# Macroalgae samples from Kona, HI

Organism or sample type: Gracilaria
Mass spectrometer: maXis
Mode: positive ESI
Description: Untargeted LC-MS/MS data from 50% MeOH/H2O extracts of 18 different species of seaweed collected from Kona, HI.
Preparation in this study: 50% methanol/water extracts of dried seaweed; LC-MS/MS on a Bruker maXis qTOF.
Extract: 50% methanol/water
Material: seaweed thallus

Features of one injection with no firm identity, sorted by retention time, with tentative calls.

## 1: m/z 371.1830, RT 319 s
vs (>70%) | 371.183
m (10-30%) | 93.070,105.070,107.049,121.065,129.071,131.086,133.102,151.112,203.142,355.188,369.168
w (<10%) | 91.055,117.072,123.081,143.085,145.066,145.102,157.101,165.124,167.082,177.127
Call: Tentative composition C20H28NaO5+. Estimated probability 0.81.
Peaks:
91.055 C7H7+
93.070 C7H9+
105.070 C8H9+
107.049 C7H7O+
121.065 C8H9O+
123.081 C8H11O+
129.071 C10H9+
131.086 C10H11+
133.102 C10H13+
143.085 C11H11+
145.066 C10H9O+
145.102 C11H13+
151.112 C10H15O+
157.101 C12H13+
165.124 C9H18NaO+
177.127 C12H17O+
371.183 precursor

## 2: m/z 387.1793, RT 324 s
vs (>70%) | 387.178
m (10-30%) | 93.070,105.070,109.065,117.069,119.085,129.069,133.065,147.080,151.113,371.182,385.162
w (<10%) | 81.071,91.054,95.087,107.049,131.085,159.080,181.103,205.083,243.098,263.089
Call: Low-mass fragments fit 131.085 C10H11+, 119.085 C9H11+, 109.065 C7H9O+, 107.049 C7H7O+, 105.070 C8H9+, 93.070 C7H9+, 91.054 C7H7+. Commonly read as 91.054 (benzyl or tropylium), though other structures fit.

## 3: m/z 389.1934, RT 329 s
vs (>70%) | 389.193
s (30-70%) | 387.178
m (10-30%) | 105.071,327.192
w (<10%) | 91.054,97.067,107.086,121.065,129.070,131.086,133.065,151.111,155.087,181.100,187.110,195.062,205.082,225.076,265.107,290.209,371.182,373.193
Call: Tentative composition C20H30NaO6+.

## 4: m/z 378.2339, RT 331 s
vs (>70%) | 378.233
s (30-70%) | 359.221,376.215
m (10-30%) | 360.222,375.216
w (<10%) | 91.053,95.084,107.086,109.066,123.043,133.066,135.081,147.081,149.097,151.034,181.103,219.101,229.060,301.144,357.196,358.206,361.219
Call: Tentative composition C20H34NaO5+. The selected precursor is its M+1 isotope peak.

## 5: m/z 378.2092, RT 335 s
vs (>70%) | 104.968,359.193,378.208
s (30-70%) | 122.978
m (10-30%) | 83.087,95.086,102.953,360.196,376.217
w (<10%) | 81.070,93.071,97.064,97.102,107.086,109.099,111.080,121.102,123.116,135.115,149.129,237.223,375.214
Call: Low-mass fragments fit 107.086 C8H11+, 97.102 C7H13+, 95.086 C7H11+, 81.070 C6H9+.

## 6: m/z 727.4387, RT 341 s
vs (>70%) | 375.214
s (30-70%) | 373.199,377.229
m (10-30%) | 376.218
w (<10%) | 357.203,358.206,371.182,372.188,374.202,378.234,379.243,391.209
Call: Tentative composition C40H64NaO10+. Estimated probability 0.77.
Peaks:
371.182 C20H28NaO5+
373.199 C20H30NaO5+
375.214 C20H32NaO5+
377.229 C20H34NaO5+

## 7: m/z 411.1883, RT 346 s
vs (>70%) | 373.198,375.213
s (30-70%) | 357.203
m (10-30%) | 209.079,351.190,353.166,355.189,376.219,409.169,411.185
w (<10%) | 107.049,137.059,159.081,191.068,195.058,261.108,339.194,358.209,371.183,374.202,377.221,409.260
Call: C20H33ClNaO5+; most likely C20H33ClO5 as [M+Na]+. No structure assigned.

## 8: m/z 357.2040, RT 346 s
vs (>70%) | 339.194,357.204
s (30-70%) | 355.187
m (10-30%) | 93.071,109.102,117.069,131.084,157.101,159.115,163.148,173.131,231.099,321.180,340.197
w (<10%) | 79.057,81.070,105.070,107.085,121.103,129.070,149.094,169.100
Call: C20H30NaO4+; most likely C20H30O4 as [M+Na]+. No structure assigned. Estimated probability 0.71.
Peaks:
81.070 C6H9+
93.071 C7H9+
105.070 C8H9+
117.069 C9H9+
129.070 C10H9+
149.094 C8H14NaO+
157.101 C12H13+
163.148 C12H19+
231.099 C12H16NaO3+
339.194 C20H28NaO3+ loss of H2O
357.204 precursor

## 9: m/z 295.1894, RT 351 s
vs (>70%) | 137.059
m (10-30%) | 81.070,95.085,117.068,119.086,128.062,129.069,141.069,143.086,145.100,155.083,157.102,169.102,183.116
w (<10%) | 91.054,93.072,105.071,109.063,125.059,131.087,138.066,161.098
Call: Tentative composition C17H27O4+. This ion alone may not settle the call. Estimated probability 0.80.
Peaks:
81.070 C6H9+
91.054 C7H7+
95.085 C7H11+
119.086 C9H11+
125.059 C7H9O2+
128.062 C10H8+•
129.069 C10H9+
137.059 C8H9O2+
143.086 C11H11+
183.116 C14H15+

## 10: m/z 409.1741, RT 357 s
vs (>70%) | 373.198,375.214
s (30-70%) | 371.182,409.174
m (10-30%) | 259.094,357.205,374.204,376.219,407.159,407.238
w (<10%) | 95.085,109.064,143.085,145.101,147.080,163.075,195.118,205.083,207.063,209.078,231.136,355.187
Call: Neutral losses: HCl to 373.198. Low-mass fragments fit 145.101 C11H13+.

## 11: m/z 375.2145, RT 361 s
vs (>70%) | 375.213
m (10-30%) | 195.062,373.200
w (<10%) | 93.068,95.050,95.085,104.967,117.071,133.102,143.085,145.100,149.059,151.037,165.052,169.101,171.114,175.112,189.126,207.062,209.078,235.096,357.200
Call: The ion is C20H32NaO5+.

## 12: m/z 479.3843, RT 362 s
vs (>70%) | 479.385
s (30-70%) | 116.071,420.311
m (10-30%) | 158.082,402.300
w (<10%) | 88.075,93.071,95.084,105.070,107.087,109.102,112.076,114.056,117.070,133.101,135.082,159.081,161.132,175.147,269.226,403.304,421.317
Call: Tentative composition C28H51N2O4+. Estimated probability 0.88.
Peaks:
88.075 C4H10NO+
105.070 C8H9+
109.102 C8H13+
112.076 C6H10NO+
114.056 C5H8NO2+
116.071 C5H10NO2+
117.070 C9H9+
133.101 C10H13+
158.082 C7H12NO3+
159.081 C11H11O+
161.132 C12H17+
402.300 C25H40NO3+ loss of C3H11NO
420.311 C25H42NO4+ loss of C3H9N
479.385 precursor

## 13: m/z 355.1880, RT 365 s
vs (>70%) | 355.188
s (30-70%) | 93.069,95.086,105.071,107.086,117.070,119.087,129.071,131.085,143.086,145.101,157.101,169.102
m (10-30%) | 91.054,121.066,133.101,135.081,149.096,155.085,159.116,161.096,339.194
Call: C20H28NaO4+; most likely C20H28O4 as [M+Na]+. No structure assigned. Estimated probability 0.87.
Peaks:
91.054 C7H7+
93.069 C7H9+
95.086 C7H11+
105.071 C8H9+
107.086 C8H11+
117.070 C9H9+
119.087 C9H11+
121.066 C8H9O+
129.071 C10H9+
133.101 C10H13+
135.081 C9H11O+
143.086 C11H11+
145.101 C11H13+
149.096 C10H13O+
155.085 C12H11+
157.101 C12H13+
159.116 C12H15+
161.096 C11H13O+
169.102 C13H13+
355.188 precursor

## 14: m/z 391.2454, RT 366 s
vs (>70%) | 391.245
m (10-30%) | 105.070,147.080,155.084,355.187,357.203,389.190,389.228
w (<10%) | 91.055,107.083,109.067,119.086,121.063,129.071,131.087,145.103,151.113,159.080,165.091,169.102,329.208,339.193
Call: Tentative composition C21H36NaO5+. Estimated probability 0.72.
Chance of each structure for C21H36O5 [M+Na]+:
0.07 Beta-Cortol, CC12CCC(O)CC1CCC1C2C(O)CC2(C)C1CCC2(O)C(O)CO
0.03 COCOC1CC(C)=CCC2(C)CCC(OC(C)=O)C2C(O)CC(C)C1
0.90 other
Peaks:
91.055 C7H7+
105.070 C8H9+
119.086 C9H11+
121.063 C6H10NaO+
129.071 C10H9+
131.087 C10H11+
147.080 C10H11O+
159.080 C11H11O+
165.091 C10H13O2+
169.102 C13H13+
329.208 C19H30NaO3+ loss of C2H6O2
391.245 precursor

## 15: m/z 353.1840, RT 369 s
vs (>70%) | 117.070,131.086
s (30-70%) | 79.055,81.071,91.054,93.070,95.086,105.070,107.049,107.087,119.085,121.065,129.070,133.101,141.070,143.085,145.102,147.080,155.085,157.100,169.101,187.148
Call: Low-mass fragments fit 169.101 C13H13+, 155.085 C12H11+, 145.102 C11H13+, 143.085 C11H11+, 141.070 C11H9+, 133.101 C10H13+, 131.086 C10H11+, 129.070 C10H9+, 121.065 C8H9O+, 119.085 C9H11+, 117.070 C9H9+, 107.049 C7H7O+, 105.070 C8H9+, 95.086 C7H11+, 93.070 C7H9+, 91.054 C7H7+. Commonly read as 91.054 (benzyl or tropylium), though other structures fit.
